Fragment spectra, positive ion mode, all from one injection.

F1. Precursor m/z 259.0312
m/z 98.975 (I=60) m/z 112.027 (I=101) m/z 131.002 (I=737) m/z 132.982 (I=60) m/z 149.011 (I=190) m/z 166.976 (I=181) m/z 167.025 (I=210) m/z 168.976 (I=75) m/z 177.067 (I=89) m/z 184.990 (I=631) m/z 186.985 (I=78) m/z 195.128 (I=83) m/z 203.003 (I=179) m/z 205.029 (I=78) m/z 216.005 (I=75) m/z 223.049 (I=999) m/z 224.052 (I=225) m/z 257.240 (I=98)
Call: Likely metal adduct ion. Estimated probability 0.68. It comes off at 45 s.

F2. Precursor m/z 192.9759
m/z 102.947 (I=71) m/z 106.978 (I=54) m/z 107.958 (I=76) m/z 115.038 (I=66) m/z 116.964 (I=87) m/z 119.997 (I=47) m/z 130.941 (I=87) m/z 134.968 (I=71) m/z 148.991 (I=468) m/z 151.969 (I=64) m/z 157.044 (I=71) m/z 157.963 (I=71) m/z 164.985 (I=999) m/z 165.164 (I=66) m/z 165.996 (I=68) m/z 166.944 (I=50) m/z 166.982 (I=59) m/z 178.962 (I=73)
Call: No confident formula. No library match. It comes off at 54 s.

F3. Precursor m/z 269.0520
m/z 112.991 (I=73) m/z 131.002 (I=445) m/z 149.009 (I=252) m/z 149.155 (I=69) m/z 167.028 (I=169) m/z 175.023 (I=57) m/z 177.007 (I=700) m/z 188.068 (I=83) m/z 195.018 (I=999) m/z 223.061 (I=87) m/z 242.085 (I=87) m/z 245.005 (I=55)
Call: Likely metal adduct ion. Estimated probability 0.70. It comes off at 65 s.

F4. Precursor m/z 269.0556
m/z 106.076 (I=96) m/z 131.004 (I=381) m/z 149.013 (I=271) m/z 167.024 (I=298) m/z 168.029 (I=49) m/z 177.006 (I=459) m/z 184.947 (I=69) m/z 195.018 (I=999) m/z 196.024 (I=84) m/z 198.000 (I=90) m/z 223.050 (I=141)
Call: Likely metal adduct ion. Estimated probability 0.73. It comes off at 82 s.

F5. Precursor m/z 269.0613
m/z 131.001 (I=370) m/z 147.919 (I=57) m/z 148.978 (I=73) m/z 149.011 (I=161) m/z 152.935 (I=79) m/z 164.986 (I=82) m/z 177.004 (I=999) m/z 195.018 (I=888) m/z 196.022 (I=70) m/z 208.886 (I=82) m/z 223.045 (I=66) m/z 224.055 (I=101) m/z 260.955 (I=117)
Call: Likely metal adduct ion. Estimated probability 0.63. It comes off at 100 s.

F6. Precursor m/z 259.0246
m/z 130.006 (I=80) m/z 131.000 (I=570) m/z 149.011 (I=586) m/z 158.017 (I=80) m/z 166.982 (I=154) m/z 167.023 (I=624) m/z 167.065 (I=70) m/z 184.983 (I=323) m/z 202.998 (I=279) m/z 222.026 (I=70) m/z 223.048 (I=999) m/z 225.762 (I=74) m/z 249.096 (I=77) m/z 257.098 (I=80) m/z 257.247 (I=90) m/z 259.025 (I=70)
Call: Likely metal adduct ion. Estimated probability 0.63. It comes off at 140 s.

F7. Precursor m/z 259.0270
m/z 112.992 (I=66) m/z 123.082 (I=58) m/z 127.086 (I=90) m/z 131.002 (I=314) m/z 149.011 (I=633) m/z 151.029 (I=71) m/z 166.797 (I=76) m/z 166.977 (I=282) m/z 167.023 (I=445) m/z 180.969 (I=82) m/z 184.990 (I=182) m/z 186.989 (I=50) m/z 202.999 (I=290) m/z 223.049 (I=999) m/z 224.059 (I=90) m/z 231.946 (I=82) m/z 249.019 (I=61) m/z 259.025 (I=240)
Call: Likely metal adduct ion. Estimated probability 0.63. It comes off at 156 s.

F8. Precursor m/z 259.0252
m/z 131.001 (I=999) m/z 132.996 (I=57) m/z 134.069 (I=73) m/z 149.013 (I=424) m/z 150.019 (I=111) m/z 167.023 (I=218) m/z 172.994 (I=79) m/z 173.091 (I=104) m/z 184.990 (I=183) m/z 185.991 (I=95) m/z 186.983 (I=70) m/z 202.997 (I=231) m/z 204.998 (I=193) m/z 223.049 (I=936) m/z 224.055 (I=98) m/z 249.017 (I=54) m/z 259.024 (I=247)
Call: Likely metal adduct ion. Estimated probability 0.63. It comes off at 157 s.

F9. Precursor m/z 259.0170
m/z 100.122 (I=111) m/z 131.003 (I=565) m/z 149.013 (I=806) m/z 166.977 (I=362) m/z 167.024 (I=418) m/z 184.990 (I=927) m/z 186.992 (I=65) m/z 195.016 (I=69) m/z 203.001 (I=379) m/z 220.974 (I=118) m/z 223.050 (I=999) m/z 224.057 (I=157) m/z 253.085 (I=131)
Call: Likely metal adduct ion. Estimated probability 0.71. It comes off at 182 s.

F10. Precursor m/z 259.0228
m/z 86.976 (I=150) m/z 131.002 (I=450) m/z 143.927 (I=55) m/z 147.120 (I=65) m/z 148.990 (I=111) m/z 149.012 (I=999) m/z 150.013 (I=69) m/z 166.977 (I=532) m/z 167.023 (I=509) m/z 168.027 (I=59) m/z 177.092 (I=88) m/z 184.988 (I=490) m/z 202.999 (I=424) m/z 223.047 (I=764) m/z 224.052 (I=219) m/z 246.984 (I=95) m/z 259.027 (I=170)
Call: Likely metal adduct ion. Estimated probability 0.63. It comes off at 195 s.

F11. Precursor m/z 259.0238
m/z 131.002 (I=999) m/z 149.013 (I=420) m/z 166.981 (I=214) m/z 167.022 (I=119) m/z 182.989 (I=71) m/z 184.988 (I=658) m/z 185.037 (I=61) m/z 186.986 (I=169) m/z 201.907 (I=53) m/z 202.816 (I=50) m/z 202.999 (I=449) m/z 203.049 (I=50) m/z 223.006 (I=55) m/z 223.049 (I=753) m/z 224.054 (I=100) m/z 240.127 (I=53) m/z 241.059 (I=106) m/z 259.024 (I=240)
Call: Likely iron adduct ion: FeC9H15O5+. Estimated probability 0.80. It comes off at 202 s.

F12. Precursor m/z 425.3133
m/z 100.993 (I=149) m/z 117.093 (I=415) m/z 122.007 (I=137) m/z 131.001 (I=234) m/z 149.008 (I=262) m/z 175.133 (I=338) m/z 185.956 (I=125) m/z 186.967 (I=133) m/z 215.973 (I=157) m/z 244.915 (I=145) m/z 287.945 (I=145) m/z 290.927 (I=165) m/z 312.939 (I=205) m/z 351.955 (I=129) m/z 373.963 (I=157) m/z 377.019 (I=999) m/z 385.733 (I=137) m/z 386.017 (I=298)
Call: Ion formula probably C21H45O8+. This scan alone may not settle the call. Much of the strong signal is not assigned to this ion. It comes off at 244 s.

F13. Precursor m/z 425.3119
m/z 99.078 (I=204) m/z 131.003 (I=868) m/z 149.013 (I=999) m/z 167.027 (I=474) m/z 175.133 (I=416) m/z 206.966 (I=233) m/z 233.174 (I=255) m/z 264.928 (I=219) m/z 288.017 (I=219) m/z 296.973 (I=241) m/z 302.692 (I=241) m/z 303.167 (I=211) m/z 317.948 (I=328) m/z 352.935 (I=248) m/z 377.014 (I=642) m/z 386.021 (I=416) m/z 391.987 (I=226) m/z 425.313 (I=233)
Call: Ion formula probably C21H45O8+. This scan alone may not settle the call. Much of the strong signal is not assigned to this ion. It comes off at 245 s.

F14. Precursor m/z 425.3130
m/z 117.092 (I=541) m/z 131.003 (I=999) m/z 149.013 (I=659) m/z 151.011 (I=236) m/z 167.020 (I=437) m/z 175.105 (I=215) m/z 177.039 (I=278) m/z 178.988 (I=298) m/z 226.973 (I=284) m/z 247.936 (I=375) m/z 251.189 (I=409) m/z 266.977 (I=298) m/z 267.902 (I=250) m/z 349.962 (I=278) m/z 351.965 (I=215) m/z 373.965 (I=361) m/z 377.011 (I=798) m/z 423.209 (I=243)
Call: Ion formula probably C21H45O8+. This scan alone may not settle the call. Much of the strong signal is not assigned to this ion. It comes off at 246 s.

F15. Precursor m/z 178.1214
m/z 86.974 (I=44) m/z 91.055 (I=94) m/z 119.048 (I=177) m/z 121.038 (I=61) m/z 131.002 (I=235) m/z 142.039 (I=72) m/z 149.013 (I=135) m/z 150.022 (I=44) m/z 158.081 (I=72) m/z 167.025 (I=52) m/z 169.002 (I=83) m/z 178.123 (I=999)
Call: Precursor loses C3H9N to 119.048. Composition C11H16NO+; not identified further. This scan alone may not settle the call. It comes off at 247 s.

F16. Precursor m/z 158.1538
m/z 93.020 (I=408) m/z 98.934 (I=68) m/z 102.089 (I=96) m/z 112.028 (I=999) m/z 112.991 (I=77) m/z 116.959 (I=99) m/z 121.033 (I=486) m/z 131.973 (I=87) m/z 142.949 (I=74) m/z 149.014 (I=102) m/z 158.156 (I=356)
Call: Ion formula probably C9H20NO+. Much of the strong signal is not assigned to this ion. It comes off at 261 s.

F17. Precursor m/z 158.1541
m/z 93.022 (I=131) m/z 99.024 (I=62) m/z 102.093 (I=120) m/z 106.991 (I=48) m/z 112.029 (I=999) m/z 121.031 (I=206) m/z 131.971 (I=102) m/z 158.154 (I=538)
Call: Ion formula probably C9H20NO+. Much of the strong signal is not assigned to this ion. It comes off at 264 s.

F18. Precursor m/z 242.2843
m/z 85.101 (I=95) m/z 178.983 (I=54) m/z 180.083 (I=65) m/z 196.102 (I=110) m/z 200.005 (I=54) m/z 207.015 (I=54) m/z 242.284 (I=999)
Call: Composition C16H36N+; not identified further. It comes off at 275 s.

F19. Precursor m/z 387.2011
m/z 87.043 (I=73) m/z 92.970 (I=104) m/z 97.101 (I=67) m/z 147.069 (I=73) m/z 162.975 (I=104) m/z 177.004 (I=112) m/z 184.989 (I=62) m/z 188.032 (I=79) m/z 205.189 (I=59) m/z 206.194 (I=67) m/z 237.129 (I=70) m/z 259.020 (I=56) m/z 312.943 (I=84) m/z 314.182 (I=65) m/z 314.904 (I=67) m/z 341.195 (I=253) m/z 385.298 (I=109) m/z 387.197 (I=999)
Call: Precursor loses CH2O2 to 341.195. Small ions: 97.101 C7H13+, 87.043 C4H7O2+. No confident formula. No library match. It comes off at 279 s.

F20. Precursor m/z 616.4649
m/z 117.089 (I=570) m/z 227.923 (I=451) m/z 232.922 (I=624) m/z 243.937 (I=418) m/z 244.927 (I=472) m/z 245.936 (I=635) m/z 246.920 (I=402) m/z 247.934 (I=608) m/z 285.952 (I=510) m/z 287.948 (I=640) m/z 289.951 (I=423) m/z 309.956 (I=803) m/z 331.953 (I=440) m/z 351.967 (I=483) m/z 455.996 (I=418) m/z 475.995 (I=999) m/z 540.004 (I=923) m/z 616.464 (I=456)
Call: Ion formula probably C30H66NO11+. This scan alone may not settle the call. Much of the strong signal is not assigned to this ion. It comes off at 300 s.

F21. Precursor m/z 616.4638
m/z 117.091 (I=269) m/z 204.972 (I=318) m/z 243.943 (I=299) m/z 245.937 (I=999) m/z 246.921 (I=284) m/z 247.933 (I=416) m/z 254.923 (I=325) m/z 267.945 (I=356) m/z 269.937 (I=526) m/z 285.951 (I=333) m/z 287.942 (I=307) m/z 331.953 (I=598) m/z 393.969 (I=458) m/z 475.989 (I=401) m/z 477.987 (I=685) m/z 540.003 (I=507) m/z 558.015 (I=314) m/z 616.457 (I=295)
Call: Ion formula probably C30H66NO11+. This scan alone may not settle the call. Much of the strong signal is not assigned to this ion. It comes off at 300 s.

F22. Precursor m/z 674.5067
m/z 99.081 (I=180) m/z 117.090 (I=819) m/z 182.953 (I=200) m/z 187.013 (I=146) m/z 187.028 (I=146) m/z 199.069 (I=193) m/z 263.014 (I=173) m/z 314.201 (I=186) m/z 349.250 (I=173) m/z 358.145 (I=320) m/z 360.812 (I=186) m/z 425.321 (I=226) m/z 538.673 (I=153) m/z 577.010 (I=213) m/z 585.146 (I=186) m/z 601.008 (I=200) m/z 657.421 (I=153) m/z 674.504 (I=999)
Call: Composition C33H72NO12+; not identified further. This scan alone may not settle the call. It comes off at 317 s.

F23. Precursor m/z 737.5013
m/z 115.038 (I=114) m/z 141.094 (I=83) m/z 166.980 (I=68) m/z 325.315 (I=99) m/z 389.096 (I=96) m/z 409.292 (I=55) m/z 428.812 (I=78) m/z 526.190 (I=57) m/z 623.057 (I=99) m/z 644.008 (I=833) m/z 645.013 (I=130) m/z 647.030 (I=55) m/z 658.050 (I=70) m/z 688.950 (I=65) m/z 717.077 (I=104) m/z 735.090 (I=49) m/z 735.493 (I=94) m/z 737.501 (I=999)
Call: Ion formula probably C36H74NaO13+. This ion alone may not settle the call. It comes off at 331 s.

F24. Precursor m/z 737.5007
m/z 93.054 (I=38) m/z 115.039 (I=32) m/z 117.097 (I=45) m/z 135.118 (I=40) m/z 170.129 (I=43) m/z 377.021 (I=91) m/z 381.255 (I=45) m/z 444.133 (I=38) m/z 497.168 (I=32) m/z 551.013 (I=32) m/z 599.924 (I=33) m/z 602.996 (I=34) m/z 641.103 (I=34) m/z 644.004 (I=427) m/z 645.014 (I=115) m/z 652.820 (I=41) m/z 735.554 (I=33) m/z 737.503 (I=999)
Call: Ion formula probably C36H74NaO13+. This ion alone may not settle the call. It comes off at 332 s.

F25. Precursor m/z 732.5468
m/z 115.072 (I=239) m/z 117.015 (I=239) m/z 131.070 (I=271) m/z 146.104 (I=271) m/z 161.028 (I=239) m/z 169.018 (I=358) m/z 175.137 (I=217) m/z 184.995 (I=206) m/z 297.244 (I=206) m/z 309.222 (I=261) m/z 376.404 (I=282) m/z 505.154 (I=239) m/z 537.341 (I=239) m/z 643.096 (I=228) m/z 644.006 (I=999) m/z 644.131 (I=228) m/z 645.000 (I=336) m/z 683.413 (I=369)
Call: Ion formula probably C36H78NO13+. This scan alone may not settle the call. Much of the strong signal is not assigned to this ion. It comes off at 332 s.

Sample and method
Mass spectrometer: maXis
Study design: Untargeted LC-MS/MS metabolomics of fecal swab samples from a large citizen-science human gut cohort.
Run type: blank
Title: AmericanGut3K dataset
MassIVE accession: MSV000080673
